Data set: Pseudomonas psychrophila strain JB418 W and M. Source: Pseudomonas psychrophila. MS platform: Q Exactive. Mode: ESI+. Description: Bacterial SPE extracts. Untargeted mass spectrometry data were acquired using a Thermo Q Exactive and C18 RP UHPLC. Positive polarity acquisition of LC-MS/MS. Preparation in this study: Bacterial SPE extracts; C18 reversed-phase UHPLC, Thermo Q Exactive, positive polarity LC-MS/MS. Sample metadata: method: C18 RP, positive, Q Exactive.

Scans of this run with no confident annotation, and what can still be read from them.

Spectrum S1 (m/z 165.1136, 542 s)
59.0608 (10, C2H7N2+), 66.0342 (6, C4H4N+), 72.9377 (5), 81.9433 (5), 83.0605 (27, C4H7N2+), 107.0604 (53, C6H7N2+), 109.1015 (6), 113.9639 (8), 114.9648 (7), 115.9642 (39), 116.9720 (10), 123.0802 (12, C6H9N3+•), 124.0871 (100, C6H10N3+), 133.9749 (9), 148.0869 (50, C8H10N3+), 165.1141 (48, C8H13N4+ (precursor))
-> Tentative composition C8H13N4+. (p = 0.88)

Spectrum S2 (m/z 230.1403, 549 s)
81.8803 (5), 124.0868 (9, C6H10N3+), 148.0873 (14, C8H10N3+), 189.1134 (8, C10H13N4+), 200.8245 (6), 230.1405 (100, C12H16N5+ (precursor))
-> Tentative composition C12H16N5+. (p = 0.85)

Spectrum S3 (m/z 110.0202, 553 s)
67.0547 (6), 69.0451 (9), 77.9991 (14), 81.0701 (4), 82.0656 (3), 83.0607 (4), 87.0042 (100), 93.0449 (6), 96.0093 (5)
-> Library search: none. Formula: undetermined.

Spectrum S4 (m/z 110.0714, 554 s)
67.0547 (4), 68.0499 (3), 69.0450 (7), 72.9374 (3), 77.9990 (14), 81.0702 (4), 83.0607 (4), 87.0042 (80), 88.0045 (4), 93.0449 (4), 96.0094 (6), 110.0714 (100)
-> Ion C5H8N3+, likely [M+H]+ of C5H7N3; structure open.

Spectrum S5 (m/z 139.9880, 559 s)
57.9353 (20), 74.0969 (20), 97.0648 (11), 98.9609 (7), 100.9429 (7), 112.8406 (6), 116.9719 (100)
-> Reads as inorganic or metal-containing ion. This scan alone may not settle the call. (p = 0.78)

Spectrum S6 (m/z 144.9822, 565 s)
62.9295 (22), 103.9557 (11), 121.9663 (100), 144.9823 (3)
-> Reads as inorganic or metal-containing ion. (p = 0.80)

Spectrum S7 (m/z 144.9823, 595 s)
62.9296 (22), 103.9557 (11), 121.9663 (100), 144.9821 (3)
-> Reads as inorganic or metal-containing ion. (p = 0.80)

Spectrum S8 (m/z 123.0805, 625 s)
67.0547 (3, C5H7+), 81.0701 (4, C6H9+), 82.0658 (2), 83.0606 (2), 90.9009 (1), 95.0855 (3, C7H11+), 105.0702 (2, C8H9+), 119.1447 (2), 123.0805 (100, C8H11O+ (precursor))
-> Ion C8H11O+, likely [M+H]+ of C8H10O; structure open. (p = 0.80).
Chance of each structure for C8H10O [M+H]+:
  1,2,3,5-tetrahydropentalen-2-ol, OC1CC2=CCC=C2C1, p=0.08
  1,6-dimethylbicyclo[3.1.0]hex-3-en-2-one, CC1C2C=CC(=O)C12C, p=0.05
  1-cyclopenta-1,4-dien-1-ylpropan-2-one, CC(=O)CC1=CCC=C1, p=0.03
  something else, p=0.84

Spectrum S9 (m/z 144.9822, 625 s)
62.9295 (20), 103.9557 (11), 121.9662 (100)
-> Reads as inorganic or metal-containing ion. (p = 0.80)

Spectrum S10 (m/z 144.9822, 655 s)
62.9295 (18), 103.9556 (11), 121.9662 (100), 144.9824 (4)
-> Reads as inorganic or metal-containing ion. (p = 0.80)

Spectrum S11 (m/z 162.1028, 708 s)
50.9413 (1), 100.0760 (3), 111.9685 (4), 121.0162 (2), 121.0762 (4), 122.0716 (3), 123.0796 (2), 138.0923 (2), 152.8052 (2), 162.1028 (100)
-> Composition C9H12N3+; not identified further. This scan alone may not settle the call.

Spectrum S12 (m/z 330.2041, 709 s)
83.0607 (12, C4H7N2+), 124.0871 (83, C6H10N3+), 125.0709 (4, C6H9N2O+), 125.0907 (3), 148.0871 (15, C8H10N3+), 165.1137 (74, C8H13N4+), 166.0980 (27, C8H12N3O+), 207.1243 (100, C10H15N4O+), 208.1277 (5), 230.1405 (5, C12H16N5+), 231.1242 (4)
-> Tentative composition C16H24N7O+. This ion alone may not settle the call. (p = 0.76)

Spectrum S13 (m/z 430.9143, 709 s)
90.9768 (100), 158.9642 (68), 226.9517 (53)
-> Likely salt cluster ion: C6H6O12Na7+. (p = 0.84)

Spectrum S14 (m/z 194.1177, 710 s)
58.0657 (20, C3H8N+), 107.0492 (4, C7H7O+), 135.0442 (63, C8H7O2+), 136.0473 (3), 194.1176 (100, C11H16NO2+ (precursor))
-> Tentatively (4-carboxyphenyl)methyl-trimethylazanium, C[N+](C)(C)Cc1ccc(C(=O)O)cc1 (C11H16NO2, [M]+). (p = 0.57).
Chance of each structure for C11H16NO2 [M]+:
  (4-carboxyphenyl)methyl-trimethylazanium, C[N+](C)(C)Cc1ccc(C(=O)O)cc1, p=0.57
  (3-carboxyphenyl)methyl-trimethylazanium, C[N+](C)(C)Cc1cccc(C(=O)O)c1, p=0.06
  something else, p=0.37

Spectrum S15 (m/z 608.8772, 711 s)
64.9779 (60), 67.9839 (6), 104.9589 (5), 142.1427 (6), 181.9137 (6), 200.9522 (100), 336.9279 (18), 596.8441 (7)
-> Reads as inorganic or metal-containing ion. (p = 0.80)

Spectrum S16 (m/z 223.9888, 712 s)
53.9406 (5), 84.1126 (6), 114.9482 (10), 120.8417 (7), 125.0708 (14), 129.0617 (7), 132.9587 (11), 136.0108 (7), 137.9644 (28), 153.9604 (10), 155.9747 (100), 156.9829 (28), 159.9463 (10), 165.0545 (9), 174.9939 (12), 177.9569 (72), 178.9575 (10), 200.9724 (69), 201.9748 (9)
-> Reads as inorganic or metal-containing ion. (p = 0.80)
